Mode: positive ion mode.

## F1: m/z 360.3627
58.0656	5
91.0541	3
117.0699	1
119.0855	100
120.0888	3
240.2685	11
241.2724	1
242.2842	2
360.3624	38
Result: [M]+ of C25H46N; a weak lead is (4-ethylphenyl)methyl-dimethyl-tetradecylazanium, CCCCCCCCCCCCCC[N+](C)(C)Cc1ccc(CC)cc1 or something close to it. (p = 0.62). Eluted at 459 s.
Candidates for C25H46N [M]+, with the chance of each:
(4-ethylphenyl)methyl-dimethyl-tetradecylazanium, CCCCCCCCCCCCCC[N+](C)(C)Cc1ccc(CC)cc1: 0.62
something else: 0.38
Annotated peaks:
m/z 58.0656 C3H8N+
m/z 119.0855 C9H11+
m/z 240.2685 C16H34N+
m/z 360.3624 C25H46N+ (precursor)

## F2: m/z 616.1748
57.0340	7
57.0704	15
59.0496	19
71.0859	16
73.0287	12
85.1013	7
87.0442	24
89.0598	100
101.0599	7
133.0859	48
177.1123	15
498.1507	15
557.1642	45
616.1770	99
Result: Low-mass fragments fit 101.0599 C5H9O2+, 89.0598 C4H9O2+, 87.0442 C4H7O2+, 85.1013 C6H13+, 73.0287 C3H5O2+, 71.0859 C5H11+, 59.0496 C3H7O+, 57.0704 C4H9+, 57.0340 C3H5O+. Commonly read as 89.0598 (polyethylene glycol unit), though other structures fit. Eluted at 467 s.

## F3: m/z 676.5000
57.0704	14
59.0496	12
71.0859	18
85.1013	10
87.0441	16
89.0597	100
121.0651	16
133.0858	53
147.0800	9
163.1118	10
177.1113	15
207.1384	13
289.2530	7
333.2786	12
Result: [M+NH4]+ of C36H66O10; a weak lead is CCCCCCCCCCCCc1ccc(OCCOCCOCCOCCOCCOCCOCCOCCOCCO)cc1 or something close to it. (p = 0.52). Eluted at 470 s.
Candidates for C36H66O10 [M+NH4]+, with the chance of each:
CCCCCCCCCCCCc1ccc(OCCOCCOCCOCCOCCOCCOCCOCCOCCO)cc1: 0.31
something else: 0.69
Annotated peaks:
m/z 57.0704 C4H9+
m/z 59.0496 C3H7O+
m/z 71.0859 C5H11+
m/z 85.1013 C6H13+
m/z 87.0441 C4H7O2+
m/z 121.0651 C8H9O+
m/z 147.0800 C10H11O+
m/z 163.1118 C11H15O+
m/z 207.1384 C13H19O2+
m/z 289.2530 C20H33O+
m/z 333.2786 C22H37O2+

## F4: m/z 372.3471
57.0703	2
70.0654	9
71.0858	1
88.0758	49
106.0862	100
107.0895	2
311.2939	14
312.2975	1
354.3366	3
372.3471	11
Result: Likely N,N-bis(2-hydroxyethyl)octadecanamide, CCCCCCCCCCCCCCCCCC(=O)N(CCO)CCO or a close isomer (C22H45NO3, [M+H]+). (p = 0.77). Eluted at 471 s.
Candidates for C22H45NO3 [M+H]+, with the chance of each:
N,N-bis(2-hydroxyethyl)octadecanamide, CCCCCCCCCCCCCCCCCC(=O)N(CCO)CCO: 0.77
something else: 0.23
Annotated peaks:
m/z 70.0654 C4H8N+
m/z 88.0758 C4H10NO+
m/z 106.0862 C4H12NO2+
m/z 311.2939 C20H39O2+
m/z 372.3471 C22H46NO3+ (precursor)

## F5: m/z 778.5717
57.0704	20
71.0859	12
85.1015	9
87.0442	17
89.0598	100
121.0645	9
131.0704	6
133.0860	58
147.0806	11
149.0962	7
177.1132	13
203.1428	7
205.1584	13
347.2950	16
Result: Low-mass fragments fit 149.0962 C10H13O+, 131.0704 C6H11O3+, 121.0645 C8H9O+, 89.0598 C4H9O2+, 87.0442 C4H7O2+, 85.1015 C6H13+, 71.0859 C5H11+, 57.0704 C4H9+. Commonly read as 89.0598 (polyethylene glycol unit), though other structures fit. Eluted at 471 s.

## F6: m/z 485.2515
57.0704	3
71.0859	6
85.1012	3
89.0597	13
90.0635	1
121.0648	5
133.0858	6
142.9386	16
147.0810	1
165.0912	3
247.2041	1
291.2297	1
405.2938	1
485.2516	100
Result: Low-mass fragments fit 165.0912 C10H13O2+, 121.0648 C8H9O+, 89.0597 C4H9O2+, 85.1012 C6H13+, 71.0859 C5H11+, 57.0704 C4H9+. Commonly read as 89.0597 (polyethylene glycol unit), though other structures fit. Eluted at 473 s.

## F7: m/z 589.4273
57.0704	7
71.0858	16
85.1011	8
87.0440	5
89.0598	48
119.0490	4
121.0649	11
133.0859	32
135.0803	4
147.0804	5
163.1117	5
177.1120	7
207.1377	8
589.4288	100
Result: Low-mass fragments fit 163.1117 C11H15O+, 135.0803 C9H11O+, 121.0649 C8H9O+, 89.0598 C4H9O2+, 87.0440 C4H7O2+, 85.1011 C6H13+, 71.0858 C5H11+, 57.0704 C4H9+. Commonly read as 89.0598 (polyethylene glycol unit), though other structures fit. Eluted at 474 s.

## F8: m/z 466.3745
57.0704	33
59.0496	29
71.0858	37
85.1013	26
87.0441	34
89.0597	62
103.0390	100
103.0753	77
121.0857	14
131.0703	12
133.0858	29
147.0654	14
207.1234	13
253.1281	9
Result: Ion formula probably C24H52NO7+. (p = 0.52). Eluted at 474 s.
Candidates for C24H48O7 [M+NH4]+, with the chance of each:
CCCCCCCCCCCCCCOCCOCCOCCOCCOCC(=O)O: 0.31
something else: 0.69
Annotated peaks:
m/z 57.0704 C4H9+
m/z 59.0496 C3H7O+
m/z 71.0858 C5H11+
m/z 85.1013 C6H13+
m/z 87.0441 C4H7O2+
m/z 103.0390 C4H7O3+
m/z 103.0753 C5H11O2+
m/z 121.0857 C5H13O3+
m/z 131.0703 C6H11O3+
m/z 147.0654 C6H11O4+
m/z 207.1234 C9H19O5+
m/z 253.1281 C10H21O7+

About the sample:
Sample origin: Mus musculus
Acquired on: Q Exactive
Run details: extract: methanol-water (4:1); material: serum; strain: C57BL/6N; treatment: control (no sleep deprivation); method: C18 reverse phase, positive mode, Q Exactive; health: healthy
Study: ONR Primary - plasma
MassIVE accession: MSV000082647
